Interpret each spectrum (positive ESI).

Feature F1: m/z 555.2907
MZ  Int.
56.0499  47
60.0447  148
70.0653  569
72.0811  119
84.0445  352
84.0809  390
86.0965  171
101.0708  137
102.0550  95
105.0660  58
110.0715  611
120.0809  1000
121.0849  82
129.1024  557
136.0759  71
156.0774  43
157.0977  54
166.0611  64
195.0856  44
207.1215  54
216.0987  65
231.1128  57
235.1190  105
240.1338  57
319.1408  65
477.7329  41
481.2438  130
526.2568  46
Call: Small ions: 120.0809 C8H10N+, 110.0715 C5H8N3+, 70.0653 C4H8N+. Commonly read as 120.0809 (phenylalanine immonium), 110.0715 (histidine immonium), 70.0653 (proline immonium), though other structures fit. No formula scored well. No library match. The spectrum may be mixed. tR 6.1 min. Collision energy 32.

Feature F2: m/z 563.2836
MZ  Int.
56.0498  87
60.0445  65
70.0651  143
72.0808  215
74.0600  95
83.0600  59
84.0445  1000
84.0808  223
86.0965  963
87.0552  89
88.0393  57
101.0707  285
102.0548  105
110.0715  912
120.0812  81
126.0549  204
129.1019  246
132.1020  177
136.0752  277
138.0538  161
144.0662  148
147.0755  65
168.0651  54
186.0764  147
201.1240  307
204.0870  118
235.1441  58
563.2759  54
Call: Small ions: 110.0715 C5H8N3+, 86.0965 C5H12N+, 84.0445 C4H6NO+. Commonly read as 110.0715 (histidine immonium), 86.0965 (leucine or isoleucine immonium), 84.0445 (glutamate or glutamine fragment), though other structures fit. No formula scored well. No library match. The spectrum may be mixed. tR 6.1 min. Collision energy 32.

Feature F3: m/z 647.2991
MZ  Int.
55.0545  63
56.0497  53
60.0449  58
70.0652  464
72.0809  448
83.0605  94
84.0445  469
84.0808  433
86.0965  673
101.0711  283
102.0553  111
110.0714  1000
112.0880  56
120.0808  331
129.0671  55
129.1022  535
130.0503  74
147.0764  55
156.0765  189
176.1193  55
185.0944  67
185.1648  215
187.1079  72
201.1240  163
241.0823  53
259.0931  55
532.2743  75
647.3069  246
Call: Small ions: 129.1022 C6H13N2O+, 110.0714 C5H8N3+, 86.0965 C5H12N+. Commonly read as 110.0714 (histidine immonium), 86.0965 (leucine or isoleucine immonium), though other structures fit. No formula scored well. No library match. The spectrum may be mixed. tR 6.1 min. Collision energy 32.

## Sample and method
MS platform: Thermo Q Exactive HF-X Orbitrap
Run type: pooled QC
This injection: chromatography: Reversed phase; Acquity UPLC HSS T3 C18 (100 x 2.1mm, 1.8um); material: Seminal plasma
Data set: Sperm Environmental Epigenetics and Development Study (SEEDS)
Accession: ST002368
